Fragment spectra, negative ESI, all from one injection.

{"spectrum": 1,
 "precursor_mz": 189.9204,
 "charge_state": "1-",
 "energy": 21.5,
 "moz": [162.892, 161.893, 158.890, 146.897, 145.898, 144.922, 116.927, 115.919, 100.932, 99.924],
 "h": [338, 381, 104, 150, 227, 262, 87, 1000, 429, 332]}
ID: Likely inorganic or metal-containing ion. Confidence 0.80. Eluted at 17.8 min.

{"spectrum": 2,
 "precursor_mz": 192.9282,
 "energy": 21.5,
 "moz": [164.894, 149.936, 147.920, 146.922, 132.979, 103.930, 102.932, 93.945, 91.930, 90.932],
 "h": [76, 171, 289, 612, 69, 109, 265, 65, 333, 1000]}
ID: Likely inorganic or metal-containing ion. Confidence 0.80. Eluted at 17.8 min.

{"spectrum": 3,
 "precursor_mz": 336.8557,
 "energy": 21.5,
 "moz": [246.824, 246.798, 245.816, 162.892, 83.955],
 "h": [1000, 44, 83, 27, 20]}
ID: Likely inorganic or metal-containing ion. A better scan would help confirm this. Confidence 0.78. Eluted at 17.9 min.

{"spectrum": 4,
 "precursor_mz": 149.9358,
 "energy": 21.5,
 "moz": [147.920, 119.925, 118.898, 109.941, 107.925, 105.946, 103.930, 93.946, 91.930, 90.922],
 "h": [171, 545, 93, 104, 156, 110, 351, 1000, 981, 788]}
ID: Likely inorganic or metal-containing ion. Confidence 0.80. Eluted at 17.8 min.

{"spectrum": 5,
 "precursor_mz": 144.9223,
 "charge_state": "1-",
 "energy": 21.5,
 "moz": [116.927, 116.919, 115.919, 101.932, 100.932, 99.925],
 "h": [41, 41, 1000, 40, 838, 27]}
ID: Likely inorganic or metal-containing ion. Confidence 0.80. Eluted at 17.8 min.

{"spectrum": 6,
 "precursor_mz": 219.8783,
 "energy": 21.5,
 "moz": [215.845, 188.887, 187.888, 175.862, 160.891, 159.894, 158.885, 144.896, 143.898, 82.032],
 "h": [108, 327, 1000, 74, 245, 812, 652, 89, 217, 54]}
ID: Likely inorganic or metal-containing ion. Confidence 0.80. Eluted at 17.9 min.

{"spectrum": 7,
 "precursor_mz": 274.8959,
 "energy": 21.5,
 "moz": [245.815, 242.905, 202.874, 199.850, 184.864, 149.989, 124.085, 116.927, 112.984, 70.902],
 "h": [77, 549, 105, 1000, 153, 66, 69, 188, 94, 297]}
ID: Likely inorganic or metal-containing ion. Confidence 0.80. Eluted at 17.9 min.

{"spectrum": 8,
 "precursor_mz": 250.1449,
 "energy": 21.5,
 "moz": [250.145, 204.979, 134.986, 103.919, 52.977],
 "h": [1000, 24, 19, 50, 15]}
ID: Likely inorganic or metal-containing ion. A better scan would help confirm this. Confidence 0.78. Eluted at 17.9 min.

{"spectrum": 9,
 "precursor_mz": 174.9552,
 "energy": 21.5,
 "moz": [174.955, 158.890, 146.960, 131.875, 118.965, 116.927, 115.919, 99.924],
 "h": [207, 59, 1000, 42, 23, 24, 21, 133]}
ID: Likely inorganic or metal-containing ion. A better scan would help confirm this. Confidence 0.78. Eluted at 17.8 min.

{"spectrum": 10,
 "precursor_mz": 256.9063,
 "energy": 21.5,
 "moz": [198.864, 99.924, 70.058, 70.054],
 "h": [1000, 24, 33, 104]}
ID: Likely inorganic or metal-containing ion. A better scan would help confirm this. Confidence 0.78. Eluted at 17.8 min.

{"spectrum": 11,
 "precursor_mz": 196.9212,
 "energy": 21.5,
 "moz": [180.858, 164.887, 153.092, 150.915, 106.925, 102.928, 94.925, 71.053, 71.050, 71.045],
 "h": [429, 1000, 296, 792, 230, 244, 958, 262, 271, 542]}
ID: Likely inorganic or metal-containing ion. Confidence 0.80. The spectrum may be mixed. Eluted at 17.9 min.

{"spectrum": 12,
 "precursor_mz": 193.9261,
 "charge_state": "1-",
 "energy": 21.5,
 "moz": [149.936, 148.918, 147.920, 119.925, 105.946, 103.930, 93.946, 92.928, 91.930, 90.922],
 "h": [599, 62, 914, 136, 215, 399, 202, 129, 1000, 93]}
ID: Likely inorganic or metal-containing ion. Confidence 0.80. Eluted at 17.8 min.

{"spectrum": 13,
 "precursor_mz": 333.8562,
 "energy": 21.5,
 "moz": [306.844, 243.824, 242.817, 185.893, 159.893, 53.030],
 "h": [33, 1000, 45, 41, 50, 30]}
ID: Likely inorganic or metal-containing ion. A better scan would help confirm this. Confidence 0.78. Eluted at 17.8 min.

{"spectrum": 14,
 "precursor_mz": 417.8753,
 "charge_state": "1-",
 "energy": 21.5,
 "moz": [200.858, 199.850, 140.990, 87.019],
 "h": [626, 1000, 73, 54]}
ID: Likely inorganic or metal-containing ion. Confidence 0.65. Eluted at 17.8 min.

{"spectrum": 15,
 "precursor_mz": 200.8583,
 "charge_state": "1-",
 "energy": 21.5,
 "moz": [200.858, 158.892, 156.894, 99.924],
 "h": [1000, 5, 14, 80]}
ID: Likely inorganic or metal-containing ion. Confidence 0.80. Eluted at 17.8 min.

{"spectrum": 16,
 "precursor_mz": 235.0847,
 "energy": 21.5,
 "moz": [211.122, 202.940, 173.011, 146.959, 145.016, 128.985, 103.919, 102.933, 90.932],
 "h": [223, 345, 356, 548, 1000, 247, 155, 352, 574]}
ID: Likely inorganic or metal-containing ion. A better scan would help confirm this. Confidence 0.78. Eluted at 17.8 min.

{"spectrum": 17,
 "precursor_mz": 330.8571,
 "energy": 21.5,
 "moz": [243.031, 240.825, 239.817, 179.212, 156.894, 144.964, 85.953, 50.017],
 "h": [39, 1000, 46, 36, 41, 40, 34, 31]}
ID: Likely inorganic or metal-containing ion. A better scan would help confirm this. Confidence 0.78. Eluted at 17.9 min.

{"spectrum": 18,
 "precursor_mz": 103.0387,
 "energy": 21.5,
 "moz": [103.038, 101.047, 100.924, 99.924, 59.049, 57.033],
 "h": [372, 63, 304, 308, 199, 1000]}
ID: Precursor loses CH2O2 to 57.033. The spectrum may be mixed. Eluted at 17.9 min.

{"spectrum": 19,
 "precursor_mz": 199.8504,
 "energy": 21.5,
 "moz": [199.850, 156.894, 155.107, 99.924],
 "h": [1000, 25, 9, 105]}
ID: Likely inorganic or metal-containing ion. Confidence 0.80. Eluted at 17.8 min.

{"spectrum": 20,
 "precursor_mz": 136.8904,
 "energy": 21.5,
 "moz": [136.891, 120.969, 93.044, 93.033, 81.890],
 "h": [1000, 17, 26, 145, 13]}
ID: Likely inorganic or metal-containing ion. A better scan would help confirm this. Confidence 0.78. Eluted at 17.8 min.

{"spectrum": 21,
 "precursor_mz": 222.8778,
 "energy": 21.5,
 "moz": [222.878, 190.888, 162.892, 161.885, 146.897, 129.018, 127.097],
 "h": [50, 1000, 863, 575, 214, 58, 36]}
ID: Likely inorganic or metal-containing ion. Confidence 0.80. Eluted at 17.8 min.

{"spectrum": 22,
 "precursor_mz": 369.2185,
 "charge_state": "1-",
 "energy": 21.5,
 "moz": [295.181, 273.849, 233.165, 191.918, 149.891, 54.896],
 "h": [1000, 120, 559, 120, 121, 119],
 "label": ["C19H23N2O- loss of C3H6O2", "", "C14H21N2O- loss of C8H8O2", "", "", ""]}
ID: Ion formula probably C22H29N2O3-. Confidence 0.51. Eluted at 17.8 min.

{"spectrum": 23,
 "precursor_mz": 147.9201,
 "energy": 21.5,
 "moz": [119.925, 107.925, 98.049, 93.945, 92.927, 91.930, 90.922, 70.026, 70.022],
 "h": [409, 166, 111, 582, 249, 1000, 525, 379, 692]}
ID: Likely inorganic or metal-containing ion. Confidence 0.80. Eluted at 17.8 min.

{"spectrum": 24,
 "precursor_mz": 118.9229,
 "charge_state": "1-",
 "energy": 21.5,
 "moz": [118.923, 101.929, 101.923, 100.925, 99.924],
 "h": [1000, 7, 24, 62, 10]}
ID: Likely inorganic or metal-containing ion. Confidence 0.80. Eluted at 17.8 min.

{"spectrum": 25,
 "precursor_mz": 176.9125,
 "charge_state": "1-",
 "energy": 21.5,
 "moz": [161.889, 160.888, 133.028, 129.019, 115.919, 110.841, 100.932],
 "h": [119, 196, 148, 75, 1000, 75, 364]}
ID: Likely inorganic or metal-containing ion. Confidence 0.80. Eluted at 17.8 min.

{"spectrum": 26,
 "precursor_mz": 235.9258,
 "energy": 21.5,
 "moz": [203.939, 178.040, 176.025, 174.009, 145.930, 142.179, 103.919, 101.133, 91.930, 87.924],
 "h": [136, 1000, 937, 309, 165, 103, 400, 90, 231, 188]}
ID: Likely inorganic or metal-containing ion. Confidence 0.80. Eluted at 17.8 min.

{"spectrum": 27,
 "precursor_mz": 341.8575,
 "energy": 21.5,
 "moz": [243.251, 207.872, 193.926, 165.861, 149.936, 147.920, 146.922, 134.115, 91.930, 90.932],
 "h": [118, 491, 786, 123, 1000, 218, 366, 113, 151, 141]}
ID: Likely inorganic or metal-containing ion. Confidence 0.80. Eluted at 17.8 min.

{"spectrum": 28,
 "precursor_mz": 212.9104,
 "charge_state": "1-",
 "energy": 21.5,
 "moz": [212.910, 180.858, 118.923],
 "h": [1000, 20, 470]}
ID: Likely inorganic or metal-containing ion. Confidence 0.80. Eluted at 17.8 min.

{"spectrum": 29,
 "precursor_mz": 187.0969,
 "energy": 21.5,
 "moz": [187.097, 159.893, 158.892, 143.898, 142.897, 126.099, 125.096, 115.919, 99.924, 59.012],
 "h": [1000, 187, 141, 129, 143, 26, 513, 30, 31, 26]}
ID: Likely inorganic or metal-containing ion. A better scan would help confirm this. Confidence 0.78. Eluted at 17.8 min.

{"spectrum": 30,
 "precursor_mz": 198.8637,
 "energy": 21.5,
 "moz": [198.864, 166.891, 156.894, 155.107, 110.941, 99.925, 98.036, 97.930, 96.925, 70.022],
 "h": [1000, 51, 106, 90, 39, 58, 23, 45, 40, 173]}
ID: Likely inorganic or metal-containing ion. Confidence 0.80. Eluted at 17.8 min.

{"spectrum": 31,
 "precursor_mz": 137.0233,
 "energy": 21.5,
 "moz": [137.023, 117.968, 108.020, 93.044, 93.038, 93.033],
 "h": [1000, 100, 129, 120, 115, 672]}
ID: Precursor loses CO2 to 93.033. The spectrum may be mixed. Eluted at 17.9 min.

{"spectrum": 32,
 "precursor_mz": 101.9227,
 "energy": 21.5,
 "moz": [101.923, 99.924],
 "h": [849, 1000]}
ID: Likely inorganic or metal-containing ion. A better scan would help confirm this. Confidence 0.78. The spectrum may be mixed. Eluted at 17.9 min.

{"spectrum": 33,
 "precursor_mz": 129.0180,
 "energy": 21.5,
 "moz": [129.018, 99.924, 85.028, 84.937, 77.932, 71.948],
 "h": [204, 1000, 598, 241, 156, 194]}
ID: Likely inorganic or metal-containing ion. Confidence 0.65. The spectrum may be mixed. Eluted at 17.8 min.

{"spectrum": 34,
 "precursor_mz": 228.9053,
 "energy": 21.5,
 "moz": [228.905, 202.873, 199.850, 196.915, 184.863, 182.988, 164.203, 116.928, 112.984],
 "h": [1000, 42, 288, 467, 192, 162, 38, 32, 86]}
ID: Likely inorganic or metal-containing ion. Confidence 0.80. The spectrum may be mixed. Eluted at 17.8 min.

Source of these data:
Organism: Solanum lycopersicum
Mass spectrometer: Thermo Q Exactive Plus Orbitrap
Preparation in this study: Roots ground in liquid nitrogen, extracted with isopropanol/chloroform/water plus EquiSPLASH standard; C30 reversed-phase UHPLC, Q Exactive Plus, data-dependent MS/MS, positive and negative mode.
Strain: Moneymaker
Extract: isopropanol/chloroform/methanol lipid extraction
Material: roots
Treatment: control (no waterlogging)
Method: C30 reversed phase, negative mode
Dataset: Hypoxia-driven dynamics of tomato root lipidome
